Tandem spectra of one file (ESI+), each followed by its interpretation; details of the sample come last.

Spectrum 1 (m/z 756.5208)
[119.082]=4 [123.052]=4 [140.068]=4 [226.949]=5 [261.215]=6 [317.248]=9 [C21H33O2+] [335.251]=6 [337.273]=5 [C21H37O3+] [352.904]=4 [597.488]=100 [598.492]=36 [599.513]=7 [C36H72O4P+] [689.490]=9 [690.506]=7 [C37H73NO8P+ loss of C4H2O]
Annotation: Ion formula probably C41H75NO9P+. Confidence 0.52. RT = 542 s

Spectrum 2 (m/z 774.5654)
[124.999]=4 [184.071]=100 [C5H15NO4P+] [185.074]=11 [200.951]=5 [216.918]=5 [226.948]=9 [242.848]=6 [252.977]=3 [336.926]=5 [346.793]=5 [756.552]=13 [C42H79NO8P+ loss of H2O] [757.557]=7
Annotation: C42H81NO9P+; most likely C42H80NO9P as [M+H]+. No structure assigned. Likely class: Glycerophospholipids. Confidence 0.86. RT = 596 s

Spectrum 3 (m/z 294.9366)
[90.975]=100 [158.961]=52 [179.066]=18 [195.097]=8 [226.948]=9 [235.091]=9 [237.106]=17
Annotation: Reads as salt cluster ion (C4O4F6Na3+). Confidence 0.92. RT = 768 s

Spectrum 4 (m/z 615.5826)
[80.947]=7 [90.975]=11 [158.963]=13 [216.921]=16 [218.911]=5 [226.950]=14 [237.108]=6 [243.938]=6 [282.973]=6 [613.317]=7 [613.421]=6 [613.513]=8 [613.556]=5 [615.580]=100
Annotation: Likely inorganic or metal-containing ion. Confidence 0.80. RT = 680 s

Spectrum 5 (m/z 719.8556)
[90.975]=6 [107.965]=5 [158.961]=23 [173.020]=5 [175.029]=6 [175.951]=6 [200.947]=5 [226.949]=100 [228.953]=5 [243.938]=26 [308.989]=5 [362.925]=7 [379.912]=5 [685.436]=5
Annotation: Reads as salt cluster ion (C9H9NO21Na11+). Confidence 0.83. RT = 766 s

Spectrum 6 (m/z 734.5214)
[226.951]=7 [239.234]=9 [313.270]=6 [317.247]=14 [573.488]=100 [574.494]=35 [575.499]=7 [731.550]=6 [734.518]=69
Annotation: Formula candidates: C42H72NO9+, score 0.27. RT = 567 s

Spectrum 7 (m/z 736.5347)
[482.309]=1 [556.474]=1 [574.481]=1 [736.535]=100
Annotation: Ion formula probably C40H75NNaO9+. Likely class: Sphingolipids. Confidence 0.74. RT = 591 s

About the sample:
Source given for the study: food metagenome
Instrument: maXis
Sample: method: C18 RP-UHPLC maXis positive; material: peanut powder with amylase; extract: ethanol
Data set: Peanut powders and RUSF
Tags: food
